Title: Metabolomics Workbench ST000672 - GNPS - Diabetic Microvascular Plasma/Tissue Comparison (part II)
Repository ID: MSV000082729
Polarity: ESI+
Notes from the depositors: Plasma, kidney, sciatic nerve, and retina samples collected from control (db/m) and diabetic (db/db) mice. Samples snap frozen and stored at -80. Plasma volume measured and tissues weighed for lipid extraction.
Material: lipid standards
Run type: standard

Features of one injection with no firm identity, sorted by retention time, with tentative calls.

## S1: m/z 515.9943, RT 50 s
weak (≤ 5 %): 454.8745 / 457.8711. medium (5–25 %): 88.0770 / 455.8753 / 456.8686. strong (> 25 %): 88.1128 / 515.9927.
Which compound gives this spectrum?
Low-mass fragments fit 88.1128 C5H14N+, 88.0770 C4H10NO+.

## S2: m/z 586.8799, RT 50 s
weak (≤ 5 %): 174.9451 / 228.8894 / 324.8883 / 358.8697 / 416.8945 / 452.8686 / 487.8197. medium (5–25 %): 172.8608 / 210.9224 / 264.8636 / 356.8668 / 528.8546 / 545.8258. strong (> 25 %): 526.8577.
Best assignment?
Likely inorganic or metal-containing ion. (p = 0.80)

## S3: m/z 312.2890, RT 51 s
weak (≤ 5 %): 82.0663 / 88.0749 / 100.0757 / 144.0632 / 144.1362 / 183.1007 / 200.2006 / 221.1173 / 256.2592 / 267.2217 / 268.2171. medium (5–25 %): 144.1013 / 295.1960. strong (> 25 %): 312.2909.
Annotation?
Ion formula probably C19H38NO2+.

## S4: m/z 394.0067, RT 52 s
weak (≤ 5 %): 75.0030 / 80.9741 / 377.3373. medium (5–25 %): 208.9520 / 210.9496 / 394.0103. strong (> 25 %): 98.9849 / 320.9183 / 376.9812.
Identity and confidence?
Likely inorganic or metal-containing ion. (p = 0.80)

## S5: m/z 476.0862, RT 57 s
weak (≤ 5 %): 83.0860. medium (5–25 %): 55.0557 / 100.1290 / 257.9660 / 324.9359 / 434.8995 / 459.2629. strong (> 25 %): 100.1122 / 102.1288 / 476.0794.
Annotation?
Low-mass fragments fit 102.1288 C6H16N+, 100.1122 C6H14N+, 55.0557 C4H7+.

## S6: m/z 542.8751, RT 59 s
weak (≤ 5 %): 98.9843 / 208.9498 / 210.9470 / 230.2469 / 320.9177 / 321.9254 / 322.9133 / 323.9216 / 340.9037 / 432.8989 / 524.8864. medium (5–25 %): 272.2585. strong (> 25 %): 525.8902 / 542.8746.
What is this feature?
Likely inorganic or metal-containing ion. (p = 0.80)

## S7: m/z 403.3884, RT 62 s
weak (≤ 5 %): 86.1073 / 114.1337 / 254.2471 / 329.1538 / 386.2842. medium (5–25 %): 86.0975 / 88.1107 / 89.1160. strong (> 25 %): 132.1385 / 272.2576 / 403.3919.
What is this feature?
Tentative formulas, best first: C23H51N2O3+, score 0.18. Low-mass fragments fit 132.1385 C7H18NO+, 88.1107 C5H14N+, 86.0975 C5H12N+.

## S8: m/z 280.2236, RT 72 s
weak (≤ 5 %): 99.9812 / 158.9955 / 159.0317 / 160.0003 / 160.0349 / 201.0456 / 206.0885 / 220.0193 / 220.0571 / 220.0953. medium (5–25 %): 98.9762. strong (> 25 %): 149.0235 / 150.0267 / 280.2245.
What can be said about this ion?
The ion is C15H31NNaO2+. Another ion of the same compound would help confirm this.

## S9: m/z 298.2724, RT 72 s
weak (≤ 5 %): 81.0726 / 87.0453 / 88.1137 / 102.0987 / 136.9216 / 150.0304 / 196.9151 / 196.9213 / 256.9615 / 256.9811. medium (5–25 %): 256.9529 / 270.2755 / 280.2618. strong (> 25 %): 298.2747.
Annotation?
Ion formula probably C18H36NO2+.

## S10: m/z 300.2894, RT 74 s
weak (≤ 5 %): 57.0714 [C4H9+] / 133.0837 / 186.9933 / 265.1621 / 283.2305. medium (5–25 %): 88.1138 [C5H14N+] / 100.0754 [C5H10NO+] / 180.9834 / 254.2449 / 283.1739 / 283.1927 / 283.2674. strong (> 25 %): 282.2790 [C18H36NO+ loss of H2O] / 300.2880 [C18H38NO2+ precursor].
Annotation?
C18H38NO2+; most likely C18H37NO2 as [M+H]+. No structure assigned. (p = 0.83).
Structure candidates for C18H37NO2 [M+H]+, most likely first: 3-hydroxytridecanoyl amylamine, CCCCCCCCCCC(O)CC(=O)NCCCCC (0.08) | none of these (0.92)

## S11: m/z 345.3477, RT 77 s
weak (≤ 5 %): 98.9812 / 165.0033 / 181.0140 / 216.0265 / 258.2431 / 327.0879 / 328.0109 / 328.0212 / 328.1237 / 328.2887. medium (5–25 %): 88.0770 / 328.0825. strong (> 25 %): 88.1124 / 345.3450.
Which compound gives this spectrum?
Tentative formulas, best first: C20H45N2O2+, score 0.23. Low-mass fragments fit 88.1124 C5H14N+, 88.0770 C4H10NO+.

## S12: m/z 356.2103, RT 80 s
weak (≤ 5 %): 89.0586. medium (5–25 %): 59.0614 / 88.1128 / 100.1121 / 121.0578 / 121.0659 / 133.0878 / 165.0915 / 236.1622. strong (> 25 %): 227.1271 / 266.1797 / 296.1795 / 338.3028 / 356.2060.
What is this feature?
Low-mass fragments fit 100.1121 C6H14N+, 88.1128 C5H14N+, 59.0614 C2H7N2+.

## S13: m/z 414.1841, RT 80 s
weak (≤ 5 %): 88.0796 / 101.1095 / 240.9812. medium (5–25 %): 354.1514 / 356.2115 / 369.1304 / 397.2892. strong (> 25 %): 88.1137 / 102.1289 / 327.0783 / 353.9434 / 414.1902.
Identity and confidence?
Precursor loses C2H7N to 369.1304. Low-mass fragments fit 102.1289 C6H16N+, 88.1137 C5H14N+.

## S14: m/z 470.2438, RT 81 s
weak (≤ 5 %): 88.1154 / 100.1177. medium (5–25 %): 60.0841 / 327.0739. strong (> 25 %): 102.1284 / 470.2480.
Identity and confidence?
Tentative formulas, best first: C20H42NO7P2+, score 0.10. Low-mass fragments fit 102.1284 C6H16N+.

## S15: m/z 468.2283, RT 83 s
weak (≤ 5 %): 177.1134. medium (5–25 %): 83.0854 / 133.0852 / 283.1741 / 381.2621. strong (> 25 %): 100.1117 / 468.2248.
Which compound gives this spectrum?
Tentative formulas, best first: C20H40NO7P2+, score 0.19. Low-mass fragments fit 100.1117 C6H14N+, 83.0854 C6H11+.

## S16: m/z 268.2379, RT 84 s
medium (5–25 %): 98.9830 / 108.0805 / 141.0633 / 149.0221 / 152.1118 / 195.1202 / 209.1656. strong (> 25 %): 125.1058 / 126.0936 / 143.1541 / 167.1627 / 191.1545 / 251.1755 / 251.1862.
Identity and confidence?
Precursor loses C3H9N to 209.1656. Low-mass fragments fit 143.1541 C8H19N2+.

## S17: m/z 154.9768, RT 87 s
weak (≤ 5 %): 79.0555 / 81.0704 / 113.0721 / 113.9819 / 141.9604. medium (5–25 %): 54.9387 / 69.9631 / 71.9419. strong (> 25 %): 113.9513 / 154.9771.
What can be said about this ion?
Likely inorganic or metal-containing ion. (p = 0.80)

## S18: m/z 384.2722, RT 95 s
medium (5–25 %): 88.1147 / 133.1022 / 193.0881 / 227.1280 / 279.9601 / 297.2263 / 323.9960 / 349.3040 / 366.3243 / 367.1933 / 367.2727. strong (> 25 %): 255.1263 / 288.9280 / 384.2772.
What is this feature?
Unknown.

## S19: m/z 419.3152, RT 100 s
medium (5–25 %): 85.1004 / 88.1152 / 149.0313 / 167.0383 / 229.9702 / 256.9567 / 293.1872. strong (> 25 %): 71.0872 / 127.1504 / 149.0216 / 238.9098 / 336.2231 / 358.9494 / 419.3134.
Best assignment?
C26H43O4+; most likely C26H42O4 as [M+H]+. No structure assigned.

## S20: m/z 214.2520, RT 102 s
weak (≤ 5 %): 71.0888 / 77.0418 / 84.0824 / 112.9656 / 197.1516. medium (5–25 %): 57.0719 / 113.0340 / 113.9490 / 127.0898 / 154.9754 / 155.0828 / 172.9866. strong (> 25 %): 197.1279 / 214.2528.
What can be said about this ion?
Ion formula probably C14H32N+.

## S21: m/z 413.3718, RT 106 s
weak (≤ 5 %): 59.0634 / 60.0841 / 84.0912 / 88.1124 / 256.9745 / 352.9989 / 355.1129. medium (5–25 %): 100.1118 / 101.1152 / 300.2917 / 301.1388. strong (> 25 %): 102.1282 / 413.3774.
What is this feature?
Tentative formulas, best first: C24H49N2O3+, score 0.56. Top candidate: [M+H]+ of C24H48N2O3. Assuming C24H49N2O3+: assigned ions: 300.2917 C18H38NO2+, 102.1282 C6H16N+, 100.1118 C6H14N+.

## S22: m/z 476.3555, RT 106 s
weak (≤ 5 %): 111.0471 / 133.0846 / 203.0883 / 257.2432 / 296.2041 / 364.1637 / 364.1916 / 416.1009 / 420.2368 / 459.3344. medium (5–25 %): 185.0829 / 459.2723. strong (> 25 %): 313.2746 [C19H37O3+ loss of C6H13NO4] / 441.3247 [C25H45O6+ loss of H2O + NH3].
Best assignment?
Ion formula probably C25H50NO7+.

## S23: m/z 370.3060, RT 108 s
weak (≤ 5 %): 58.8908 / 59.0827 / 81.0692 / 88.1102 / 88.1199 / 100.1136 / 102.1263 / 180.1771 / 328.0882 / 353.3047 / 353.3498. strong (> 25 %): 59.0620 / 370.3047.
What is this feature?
Tentative formulas, best first: C20H40N3O3+, score 0.40. Low-mass fragments fit 59.0620 C2H7N2+.

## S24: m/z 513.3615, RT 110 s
weak (≤ 5 %): 89.0591 / 125.0024 / 133.0849 / 177.1077 / 187.0849 / 495.3186 / 495.3512 / 496.3943. medium (5–25 %): 184.0733 [C5H15NO4P+] / 185.0775 / 186.0770 [C8H12NO4+] / 327.2022 [C13H32N2O5P+ loss of C11H22O2] / 328.2005. strong (> 25 %): 513.3642 [C24H54N2O7P+ precursor].
Annotation?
Ion formula probably C24H54N2O7P+. Another ion of the same compound would help confirm this. (p = 0.55)

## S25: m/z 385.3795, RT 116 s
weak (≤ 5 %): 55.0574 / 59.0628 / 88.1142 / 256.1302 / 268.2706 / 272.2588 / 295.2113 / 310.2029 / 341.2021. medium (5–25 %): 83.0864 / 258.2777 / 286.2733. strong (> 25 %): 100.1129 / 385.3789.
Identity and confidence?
Tentative formulas, best first: C23H49N2O2+, score 0.26. Low-mass fragments fit 100.1129 C6H14N+, 83.0864 C6H11+.

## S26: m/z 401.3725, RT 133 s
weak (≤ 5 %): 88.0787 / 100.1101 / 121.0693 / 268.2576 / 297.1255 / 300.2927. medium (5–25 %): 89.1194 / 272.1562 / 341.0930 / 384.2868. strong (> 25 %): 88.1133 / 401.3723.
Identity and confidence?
Tentative formulas, best first: C23H49N2O3+, score 0.22. Low-mass fragments fit 88.1133 C5H14N+.

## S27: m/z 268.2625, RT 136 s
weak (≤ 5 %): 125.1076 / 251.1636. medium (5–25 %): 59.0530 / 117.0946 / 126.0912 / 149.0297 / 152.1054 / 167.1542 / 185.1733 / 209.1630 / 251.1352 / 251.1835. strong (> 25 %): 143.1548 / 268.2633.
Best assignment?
Ion formula probably C17H34NO+. Another ion of the same compound would help confirm this.

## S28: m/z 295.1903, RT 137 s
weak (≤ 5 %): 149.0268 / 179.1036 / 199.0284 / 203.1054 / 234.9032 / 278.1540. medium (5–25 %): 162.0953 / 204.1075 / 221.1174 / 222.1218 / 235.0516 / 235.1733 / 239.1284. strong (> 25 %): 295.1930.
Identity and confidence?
Precursor loses C4H8 to 239.1284.

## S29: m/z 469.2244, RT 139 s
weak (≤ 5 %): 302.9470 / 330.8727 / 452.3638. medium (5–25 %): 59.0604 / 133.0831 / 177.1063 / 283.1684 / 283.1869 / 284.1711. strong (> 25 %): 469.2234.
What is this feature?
Ion formula probably C26H34N2O4P+. Another ion of the same compound would help confirm this.
